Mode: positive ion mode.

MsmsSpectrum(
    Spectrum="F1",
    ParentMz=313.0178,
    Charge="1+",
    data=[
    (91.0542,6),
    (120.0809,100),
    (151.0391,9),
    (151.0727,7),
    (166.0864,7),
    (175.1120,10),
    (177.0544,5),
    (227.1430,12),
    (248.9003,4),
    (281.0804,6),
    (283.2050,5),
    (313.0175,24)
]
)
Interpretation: Low-mass fragments fit 91.0542 C7H7+. Formula: undetermined. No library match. Retention 3.1 min.

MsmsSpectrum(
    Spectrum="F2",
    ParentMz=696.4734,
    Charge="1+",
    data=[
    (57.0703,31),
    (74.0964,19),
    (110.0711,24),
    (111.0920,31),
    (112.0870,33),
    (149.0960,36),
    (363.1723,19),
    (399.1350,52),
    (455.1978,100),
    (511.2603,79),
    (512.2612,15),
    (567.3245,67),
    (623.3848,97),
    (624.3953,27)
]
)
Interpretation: Low-mass fragments fit 149.0960 C10H13O+, 112.0870 C5H10N3+, 111.0920 C6H11N2+, 110.0711 C5H8N3+, 74.0964 C4H12N+, 57.0703 C4H9+. Often a marker: 110.0711 (histidine immonium); isomers are possible. Formula: undetermined. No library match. Retention 10.7 min.

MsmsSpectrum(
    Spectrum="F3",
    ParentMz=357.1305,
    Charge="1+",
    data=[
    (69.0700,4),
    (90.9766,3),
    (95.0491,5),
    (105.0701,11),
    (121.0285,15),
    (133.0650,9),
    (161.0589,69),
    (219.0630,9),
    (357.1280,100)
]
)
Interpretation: Low-mass fragments fit 105.0701 C8H9+, 95.0491 C6H7O+, 69.0700 C5H9+. Formula: undetermined. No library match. Retention 2.2 min.

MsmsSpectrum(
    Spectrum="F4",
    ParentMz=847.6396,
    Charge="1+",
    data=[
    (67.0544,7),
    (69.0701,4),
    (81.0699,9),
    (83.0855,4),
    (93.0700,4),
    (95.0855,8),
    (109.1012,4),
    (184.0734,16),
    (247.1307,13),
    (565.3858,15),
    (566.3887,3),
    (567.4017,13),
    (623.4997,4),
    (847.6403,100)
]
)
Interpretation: Low-mass fragments fit 109.1012 C8H13+, 95.0855 C7H11+, 93.0700 C7H9+, 83.0855 C6H11+, 81.0699 C6H9+, 69.0701 C5H9+, 67.0544 C5H7+. Formula: undetermined. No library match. Retention 12.1 min.

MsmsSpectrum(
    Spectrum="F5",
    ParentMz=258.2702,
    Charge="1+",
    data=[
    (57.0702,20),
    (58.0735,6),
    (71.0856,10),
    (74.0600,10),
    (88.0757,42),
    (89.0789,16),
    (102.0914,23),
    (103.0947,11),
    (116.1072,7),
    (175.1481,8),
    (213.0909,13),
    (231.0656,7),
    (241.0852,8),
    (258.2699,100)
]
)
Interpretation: Low-mass fragments fit 57.0702 C4H9+. Formula: undetermined. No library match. Retention 7.8 min.

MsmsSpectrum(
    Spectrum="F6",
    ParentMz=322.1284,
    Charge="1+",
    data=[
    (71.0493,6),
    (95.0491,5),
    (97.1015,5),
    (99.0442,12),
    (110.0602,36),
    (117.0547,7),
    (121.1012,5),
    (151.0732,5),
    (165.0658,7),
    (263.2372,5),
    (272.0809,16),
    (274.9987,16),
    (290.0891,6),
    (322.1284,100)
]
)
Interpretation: Low-mass fragments fit 121.1012 C9H13+, 117.0547 C5H9O3+, 110.0602 C6H8NO+, 99.0442 C5H7O2+, 97.1015 C7H13+, 95.0491 C6H7O+, 71.0493 C4H7O+. Formula: undetermined. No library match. Retention 0.9 min.

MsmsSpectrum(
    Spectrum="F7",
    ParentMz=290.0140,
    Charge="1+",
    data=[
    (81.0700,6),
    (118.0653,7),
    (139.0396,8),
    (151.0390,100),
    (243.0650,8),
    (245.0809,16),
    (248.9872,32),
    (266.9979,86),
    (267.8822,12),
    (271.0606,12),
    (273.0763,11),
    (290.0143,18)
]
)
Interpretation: Low-mass fragments fit 81.0700 C6H9+. Formula: undetermined. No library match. Retention 1.7 min.

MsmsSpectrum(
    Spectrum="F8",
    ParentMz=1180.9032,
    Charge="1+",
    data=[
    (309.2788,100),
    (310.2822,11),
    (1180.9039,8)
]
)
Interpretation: Best ion formula, uncertain: C64H126NO17+. Retention 11.9 min.
Ranked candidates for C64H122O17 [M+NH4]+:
- CCCCCCCCC=CCCCCCCCC(=O)OCCOCCOCCOCCOCCOCCOCCOCCOCCOCCOCCOCCOCCOCCOC(=O)CCCCCCCC=CCCCCCCCC (in silico), p=0.17
- something else, p=0.83
Peak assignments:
- 1180.9039 C64H126NO17+ (precursor)
- 309.2788 C20H37O2+

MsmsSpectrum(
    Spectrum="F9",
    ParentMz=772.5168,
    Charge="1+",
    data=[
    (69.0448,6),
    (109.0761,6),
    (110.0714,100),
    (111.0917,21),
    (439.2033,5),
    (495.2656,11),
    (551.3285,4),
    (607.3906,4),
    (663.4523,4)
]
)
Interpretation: Low-mass fragments fit 111.0917 C6H11N2+, 110.0714 C5H8N3+, 109.0761 C6H9N2+, 69.0448 C3H5N2+. Often a marker: 110.0714 (histidine immonium); isomers are possible. Formula: undetermined. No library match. Retention 11.3 min.

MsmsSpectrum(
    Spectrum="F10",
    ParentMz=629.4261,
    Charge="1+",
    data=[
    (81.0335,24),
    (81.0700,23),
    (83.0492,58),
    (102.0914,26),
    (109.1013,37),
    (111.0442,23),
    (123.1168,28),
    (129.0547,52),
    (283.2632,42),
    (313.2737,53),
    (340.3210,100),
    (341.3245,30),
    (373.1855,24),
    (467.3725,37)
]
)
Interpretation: Best ion formula, uncertain: C34H61O10+. Retention 7.4 min.
Peak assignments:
- 467.3725 C28H51O5+
- 373.1855 C18H29O8+
- 313.2737 C19H37O3+
- 283.2632 C18H35O2+
- 129.0547 C6H9O3+
- 123.1168 C9H15+
- 111.0442 C6H7O2+
- 109.1013 C8H13+
- 83.0492 C5H7O+
- 81.0700 C6H9+
- 81.0335 C5H5O+

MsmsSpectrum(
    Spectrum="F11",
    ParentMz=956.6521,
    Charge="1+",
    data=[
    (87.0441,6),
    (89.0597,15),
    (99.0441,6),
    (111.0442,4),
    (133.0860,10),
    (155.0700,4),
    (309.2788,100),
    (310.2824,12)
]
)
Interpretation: Best ion formula, uncertain: C48H94NO17+. Retention 8.3 min.
Peak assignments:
- 309.2788 C20H37O2+
- 155.0700 C8H11O3+
- 133.0860 C6H13O3+
- 111.0442 C6H7O2+
- 99.0441 C5H7O2+
- 89.0597 C4H9O2+
- 87.0441 C4H7O2+

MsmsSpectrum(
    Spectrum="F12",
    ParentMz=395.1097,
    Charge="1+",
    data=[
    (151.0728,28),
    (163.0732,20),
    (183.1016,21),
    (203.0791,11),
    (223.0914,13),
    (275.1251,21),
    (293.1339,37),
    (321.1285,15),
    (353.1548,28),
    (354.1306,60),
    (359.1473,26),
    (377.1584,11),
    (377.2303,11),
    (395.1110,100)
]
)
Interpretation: Formula: undetermined. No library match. Retention 3.6 min.

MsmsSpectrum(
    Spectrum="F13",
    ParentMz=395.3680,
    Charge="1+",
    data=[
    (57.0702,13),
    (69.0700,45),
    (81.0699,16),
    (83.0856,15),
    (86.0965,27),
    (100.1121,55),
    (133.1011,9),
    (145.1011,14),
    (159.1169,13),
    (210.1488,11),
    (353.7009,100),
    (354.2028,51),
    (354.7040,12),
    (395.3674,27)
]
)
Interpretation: Low-mass fragments fit 159.1169 C12H15+, 145.1011 C11H13+, 133.1011 C10H13+, 100.1121 C6H14N+, 86.0965 C5H12N+, 83.0856 C6H11+, 81.0699 C6H9+, 69.0700 C5H9+, 57.0702 C4H9+. Often a marker: 86.0965 (leucine or isoleucine immonium); isomers are possible. Formula: undetermined. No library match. Retention 7.8 min.

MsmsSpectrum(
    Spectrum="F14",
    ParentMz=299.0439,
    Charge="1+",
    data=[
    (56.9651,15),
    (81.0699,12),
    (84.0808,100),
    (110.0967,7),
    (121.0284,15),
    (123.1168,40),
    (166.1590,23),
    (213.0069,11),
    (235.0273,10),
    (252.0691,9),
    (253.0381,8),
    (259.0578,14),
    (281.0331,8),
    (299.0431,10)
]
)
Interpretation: Low-mass fragments fit 84.0808 C5H10N+, 81.0699 C6H9+. Often a marker: 84.0808 (lysine or pipecolate immonium); isomers are possible. Formula: undetermined. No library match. Retention 2.0 min.

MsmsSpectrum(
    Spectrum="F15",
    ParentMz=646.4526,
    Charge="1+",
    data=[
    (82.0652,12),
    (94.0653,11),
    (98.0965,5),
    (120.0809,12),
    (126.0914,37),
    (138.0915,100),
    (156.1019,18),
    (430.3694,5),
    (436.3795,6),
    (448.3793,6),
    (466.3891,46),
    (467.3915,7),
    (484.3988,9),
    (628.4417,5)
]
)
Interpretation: Probably HexCer 28:2;O4, C34H63NO10, as [M+H]+. Retention 7.5 min.
Peak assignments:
- 628.4417 C34H62NO9+
- 484.3988 C28H54NO5+
- 466.3891 C28H52NO4+
- 448.3793 C28H50NO3+
- 436.3795 C27H50NO3+
- 156.1019 C8H14NO2+
- 138.0915 C8H12NO+
- 126.0914 C7H12NO+
- 120.0809 C8H10N+
- 98.0965 C6H12N+
- 94.0653 C6H8N+
- 82.0652 C5H8N+

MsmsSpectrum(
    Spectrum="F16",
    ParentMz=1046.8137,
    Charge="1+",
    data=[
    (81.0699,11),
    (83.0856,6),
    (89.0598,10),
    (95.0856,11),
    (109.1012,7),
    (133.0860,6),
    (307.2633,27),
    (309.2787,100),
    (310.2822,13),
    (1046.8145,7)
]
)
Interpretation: Low-mass fragments fit 133.0860 C6H13O3+, 109.1012 C8H13+, 95.0856 C7H11+, 89.0598 C4H9O2+, 83.0856 C6H11+, 81.0699 C6H9+. Formula: undetermined. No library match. Retention 11.5 min.

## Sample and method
Mass spectrometer: Q Exactive
Time: 3 weeks
Extract: ethyl acetate
Run type: medium control
Material: fungal culture extract
Method: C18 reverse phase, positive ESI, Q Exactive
Project: Chemical and Genetic Fungal Diversity
